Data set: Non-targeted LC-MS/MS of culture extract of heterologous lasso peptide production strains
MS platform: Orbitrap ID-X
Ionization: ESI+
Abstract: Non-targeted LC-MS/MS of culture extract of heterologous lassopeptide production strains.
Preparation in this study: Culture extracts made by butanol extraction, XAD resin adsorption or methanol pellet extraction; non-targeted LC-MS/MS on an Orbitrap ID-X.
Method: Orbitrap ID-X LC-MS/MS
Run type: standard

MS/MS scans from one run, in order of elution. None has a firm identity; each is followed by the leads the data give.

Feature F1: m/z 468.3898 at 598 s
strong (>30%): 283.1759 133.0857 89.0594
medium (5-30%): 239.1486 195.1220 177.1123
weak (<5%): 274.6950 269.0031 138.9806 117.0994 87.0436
Ion C24H54NO7+, likely [M+NH4]+ of C24H50O7; structure open. Likely class: Organooxygen compounds.
Ranked candidates for C24H50O7 [M+NH4]+: Hexaethylene glycol monododecyl ether, CCCCCCCCCCCCOCCOCCOCCOCCOCCOCCO (0.38); CCCCCCCCCCC(C)OCCOCCOCCOCCOCCOCCO (in silico) (0.05); none of these (0.57)
Annotated peaks: 195.1220 = C8H19O5+; 239.1486 = C10H23O6+

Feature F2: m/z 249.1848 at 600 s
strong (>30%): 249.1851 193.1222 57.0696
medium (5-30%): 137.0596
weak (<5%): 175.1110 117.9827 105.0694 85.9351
[M+H]+ of C16H24O2, probably 3',5'-Bis(tert-butyl)-4'-hydroxyacetophenone, CC(=O)c1cc(C(C)(C)C)c(O)c(C(C)(C)C)c1.
Ranked candidates for C16H24O2 [M+H]+: 3',5'-Bis(tert-butyl)-4'-hydroxyacetophenone, CC(=O)c1cc(C(C)(C)C)c(O)c(C(C)(C)C)c1 (0.75); 1-(3,5-ditert-butyl-2-hydroxyphenyl)ethanone, CC(=O)c1cc(C(C)(C)C)cc(C(C)(C)C)c1O (0.03); 7-tert-butyl-2,2,8-trimethyl-3,4-dihydrochromen-6-ol, Cc1c2c(cc(O)c1C(C)(C)C)CCC(C)(C)O2 (0.03); none of these (0.19)
Annotated peaks: 57.0696 = C4H9+ (loss of C12H16O2); 137.0596 = C8H9O2+ (loss of C8H16); 193.1222 = C12H17O2+ (loss of C4H8); 249.1851 = precursor

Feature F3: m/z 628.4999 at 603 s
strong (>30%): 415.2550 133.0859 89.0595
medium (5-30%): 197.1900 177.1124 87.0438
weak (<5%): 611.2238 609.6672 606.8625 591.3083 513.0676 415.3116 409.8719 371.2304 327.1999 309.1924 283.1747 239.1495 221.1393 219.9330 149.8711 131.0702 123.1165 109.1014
[M+NH4]+ of C32H66O10; a weak lead is CCCCCCCCCCCCCCOCCOCCOCCOCCOCCOCCOCCOCCOCCO or something close to it. Likely class: Organooxygen compounds.
Ranked candidates for C32H66O10 [M+NH4]+: CCCCCCCCCCCCCCOCCOCCOCCOCCOCCOCCOCCOCCOCCO (0.64); none of these (0.36)
Annotated peaks: 87.0438 = C4H7O2+; 89.0595 = C4H9O2+; 177.1124 = C8H17O4+; 197.1900 = C13H25O+

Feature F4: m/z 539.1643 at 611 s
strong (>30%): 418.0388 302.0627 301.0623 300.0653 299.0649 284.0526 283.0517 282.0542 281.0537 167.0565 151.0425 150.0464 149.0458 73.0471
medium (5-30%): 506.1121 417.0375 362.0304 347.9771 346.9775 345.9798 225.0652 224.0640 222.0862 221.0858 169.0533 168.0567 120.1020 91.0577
Low-mass fragments fit 149.0458 C6H5N4O+, 120.1020 C5H14NO2+. No formula scored well. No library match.

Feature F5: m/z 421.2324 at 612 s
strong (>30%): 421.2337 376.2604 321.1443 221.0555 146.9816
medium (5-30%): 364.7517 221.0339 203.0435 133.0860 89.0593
Ion C18H39NaO7P+, likely [M+Na]+ of C18H39O7P; structure open.

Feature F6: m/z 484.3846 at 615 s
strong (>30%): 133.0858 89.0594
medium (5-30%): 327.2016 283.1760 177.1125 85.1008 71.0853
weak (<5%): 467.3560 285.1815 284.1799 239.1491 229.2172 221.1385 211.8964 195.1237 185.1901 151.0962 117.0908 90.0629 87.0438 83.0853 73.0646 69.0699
[M+NH4]+ of C24H50O8; a weak lead is CCCCCCCCCCOCCOCCOCCOCCOCCOCCOCCO or something close to it. Likely class: Organooxygen compounds.
Ranked candidates for C24H50O8 [M+NH4]+: CCCCCCCCCCOCCOCCOCCOCCOCCOCCOCCO (0.66); none of these (0.34)
Annotated peaks: 71.0853 = C5H11+; 85.1008 = C6H13+; 89.0594 = C4H9O2+; 177.1125 = C8H17O4+; 239.1491 = C10H23O6+; 327.2016 = C14H31O8+ (loss of C10H23N)

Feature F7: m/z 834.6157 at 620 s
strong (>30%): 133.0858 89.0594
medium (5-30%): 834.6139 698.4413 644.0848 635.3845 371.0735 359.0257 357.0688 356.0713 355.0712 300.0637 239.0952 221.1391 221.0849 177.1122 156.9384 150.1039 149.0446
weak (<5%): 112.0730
Low-mass fragments fit 149.0446 C5H9O5+, 89.0594 C4H9O2+. Commonly read as 89.0594 (polyethylene glycol unit), though other structures fit. No formula scored well. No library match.

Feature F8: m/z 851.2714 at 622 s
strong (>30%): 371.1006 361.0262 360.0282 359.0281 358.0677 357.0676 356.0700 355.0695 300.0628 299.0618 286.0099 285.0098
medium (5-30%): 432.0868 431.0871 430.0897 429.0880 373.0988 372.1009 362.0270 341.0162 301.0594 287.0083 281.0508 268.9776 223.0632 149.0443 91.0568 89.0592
Low-mass fragments fit 149.0443 C5H9O5+, 89.0592 C4H9O2+. Commonly read as 89.0592 (polyethylene glycol unit), though other structures fit. No formula scored well. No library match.

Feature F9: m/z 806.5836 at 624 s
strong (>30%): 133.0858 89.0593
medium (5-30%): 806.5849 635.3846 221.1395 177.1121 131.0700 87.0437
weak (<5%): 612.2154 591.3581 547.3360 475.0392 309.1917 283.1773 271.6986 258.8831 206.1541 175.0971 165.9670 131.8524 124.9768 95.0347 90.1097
Ion C39H84NO15+, likely [M+NH4]+ of C39H80O15; structure open. Likely class: Organooxygen compounds.
Ranked candidates for C39H80O15 [M+NH4]+: CCCCCCCCCCCOCCOCCOCCOCCOCCOCCOCCOCCOCCOCCOCCOCCOCCOCCO (0.30); none of these (0.70)
Annotated peaks: 87.0437 = C4H7O2+; 89.0593 = C4H9O2+; 131.0700 = C6H11O3+; 177.1121 = C8H17O4+; 635.3846 = C28H59O15+ (loss of C11H25N); 806.5849 = precursor

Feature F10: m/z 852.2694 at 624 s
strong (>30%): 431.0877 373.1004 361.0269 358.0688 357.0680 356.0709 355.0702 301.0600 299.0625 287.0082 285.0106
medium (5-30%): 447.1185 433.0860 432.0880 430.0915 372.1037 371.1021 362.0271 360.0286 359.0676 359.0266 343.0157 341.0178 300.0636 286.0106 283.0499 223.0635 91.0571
No formula scored well. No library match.

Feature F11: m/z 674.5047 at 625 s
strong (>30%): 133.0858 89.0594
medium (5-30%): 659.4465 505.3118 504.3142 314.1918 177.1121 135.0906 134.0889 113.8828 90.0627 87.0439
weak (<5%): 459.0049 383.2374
[M+NH4]+ of C33H68O12; a weak lead is CCCCCCCCCCCOCCOCCOCCOCCOCCOCCOCCOCCOCCOCCOCCO or something close to it. Likely class: Organooxygen compounds. A better scan would help confirm this.
Ranked candidates for C33H68O12 [M+NH4]+: CCCCCCCCCCCOCCOCCOCCOCCOCCOCCOCCOCCOCCOCCOCCO (0.56); none of these (0.44)
Annotated peaks: 87.0439 = C4H7O2+; 89.0594 = C4H9O2+; 177.1121 = C8H17O4+

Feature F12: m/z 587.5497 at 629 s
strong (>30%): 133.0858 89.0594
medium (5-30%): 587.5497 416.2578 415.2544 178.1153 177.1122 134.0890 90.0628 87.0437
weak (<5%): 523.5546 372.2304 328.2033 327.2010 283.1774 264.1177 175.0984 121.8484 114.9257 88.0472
[M+Na]+ of C36H72N2O2; a weak lead is N-[2-(hexadecanoylamino)ethyl]octadecanamide, CCCCCCCCCCCCCCCCCC(=O)NCCNC(=O)CCCCCCCCCCCCCCC or something close to it. This ion alone may not settle the call.
Annotated peaks: 87.0437 = C4H7O2+; 587.5497 = precursor

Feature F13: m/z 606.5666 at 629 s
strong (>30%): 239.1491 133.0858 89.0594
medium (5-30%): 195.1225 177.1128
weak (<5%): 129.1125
Tentative composition C35H76NO6+.
Ranked candidates for C35H72O6 [M+NH4]+: CCCCCCCCCCCCCCCCCCCCCCCCCOCCOCCOCCOCCOCCO (in silico) (0.17); none of these (0.83)
Annotated peaks: 195.1225 = C8H19O5+; 239.1491 = C10H23O6+

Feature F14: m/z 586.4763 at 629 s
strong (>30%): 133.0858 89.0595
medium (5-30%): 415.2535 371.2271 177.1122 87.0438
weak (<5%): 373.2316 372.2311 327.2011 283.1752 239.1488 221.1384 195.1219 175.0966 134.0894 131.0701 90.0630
Low-mass fragments fit 89.0595 C4H9O2+, 87.0438 C4H7O2+. Commonly read as 89.0595 (polyethylene glycol unit), though other structures fit. No formula scored well. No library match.

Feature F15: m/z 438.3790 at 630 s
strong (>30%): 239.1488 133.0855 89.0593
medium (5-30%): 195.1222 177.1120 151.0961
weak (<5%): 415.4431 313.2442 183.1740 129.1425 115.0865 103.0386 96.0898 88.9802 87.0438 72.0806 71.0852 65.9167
Ion C23H52NO6+, likely [M+NH4]+ of C23H48O6; structure open. Likely class: Organooxygen compounds.
Ranked candidates for C23H48O6 [M+NH4]+: 2-[2-[2-[2-(2-tridecoxyethoxy)ethoxy]ethoxy]ethoxy]ethanol, CCCCCCCCCCCCCOCCOCCOCCOCCOCCO (0.13); CCCCCCCCCCCC(C)OCCOCCOCCOCCOCCO (in silico) (0.08); CCCCCCCC(CCCCC)OCCOCCOCCOCCOCCO (0.03); none of these (0.76)
Annotated peaks: 151.0961 = C6H15O4+; 195.1222 = C8H19O5+; 239.1488 = C10H23O6+ (loss of C13H29N)

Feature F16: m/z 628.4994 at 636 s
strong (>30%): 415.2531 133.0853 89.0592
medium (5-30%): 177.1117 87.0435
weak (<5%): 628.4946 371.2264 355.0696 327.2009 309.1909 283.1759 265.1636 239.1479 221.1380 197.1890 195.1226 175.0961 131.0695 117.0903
[M+NH4]+ of C32H66O10; a weak lead is CCCCCCCCCCCCCCOCCOCCOCCOCCOCCOCCOCCOCCOCCO or something close to it. Likely class: Organooxygen compounds.
Ranked candidates for C32H66O10 [M+NH4]+: CCCCCCCCCCCCCCOCCOCCOCCOCCOCCOCCOCCOCCOCCO (0.65); none of these (0.35)
Annotated peaks: 87.0435 = C4H7O2+; 89.0592 = C4H9O2+; 177.1117 = C8H17O4+; 415.2531 = C18H39O10+; 628.4946 = precursor

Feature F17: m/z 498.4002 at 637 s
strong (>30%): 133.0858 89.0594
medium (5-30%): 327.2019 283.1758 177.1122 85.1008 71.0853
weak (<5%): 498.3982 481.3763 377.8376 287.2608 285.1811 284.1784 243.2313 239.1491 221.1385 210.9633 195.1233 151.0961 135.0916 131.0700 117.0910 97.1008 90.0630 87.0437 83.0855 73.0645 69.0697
[M+NH4]+ of C25H52O8; a weak lead is CCCCCCCCCCCOCCOCCOCCOCCOCCOCCOCCO or something close to it. Likely class: Organooxygen compounds.
Ranked candidates for C25H52O8 [M+NH4]+: CCCCCCCCCCCOCCOCCOCCOCCOCCOCCOCCO (0.54); none of these (0.46)
Annotated peaks: 71.0853 = C5H11+; 85.1008 = C6H13+; 89.0594 = C4H9O2+; 177.1122 = C8H17O4+; 498.3982 = precursor

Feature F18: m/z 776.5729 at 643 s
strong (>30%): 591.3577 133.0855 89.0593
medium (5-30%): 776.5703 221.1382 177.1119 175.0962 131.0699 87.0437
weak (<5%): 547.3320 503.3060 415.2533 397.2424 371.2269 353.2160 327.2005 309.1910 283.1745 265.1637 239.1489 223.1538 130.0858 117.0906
Tentative composition C38H82NO14+. Likely class: Organooxygen compounds.
Ranked candidates for C38H78O14 [M+NH4]+: CCCCCCCCCCCCOCCOCCOCCOCCOCCOCCOCCOCCOCCOCCOCCOCCOCCO (0.42); none of these (0.58)
Annotated peaks: 87.0437 = C4H7O2+; 89.0593 = C4H9O2+; 131.0699 = C6H11O3+; 175.0962 = C8H15O4+; 177.1119 = C8H17O4+; 221.1382 = C10H21O5+; 591.3577 = C26H55O14+ (loss of C12H27N); 776.5703 = precursor

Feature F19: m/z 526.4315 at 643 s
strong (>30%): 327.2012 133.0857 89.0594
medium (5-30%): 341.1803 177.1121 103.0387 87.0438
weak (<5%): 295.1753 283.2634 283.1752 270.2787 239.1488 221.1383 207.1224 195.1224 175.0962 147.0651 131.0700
Ion C27H60NO8+, likely [M+NH4]+ of C27H56O8; structure open. Likely class: Organooxygen compounds.
Ranked candidates for C27H56O8 [M+NH4]+: CCCCCCCCCCCCCOCCOCCOCCOCCOCCOCCOCCO (0.18); CCCCCCCCCCCC(C)OCCOCCOCCOCCOCCOCCOCCO (in silico) (0.06); none of these (0.76)
Annotated peaks: 87.0438 = C4H7O2+; 103.0387 = C4H7O3+; 239.1488 = C10H23O6+; 283.1752 = C12H27O7+; 327.2012 = C14H31O8+ (loss of C13H29N)
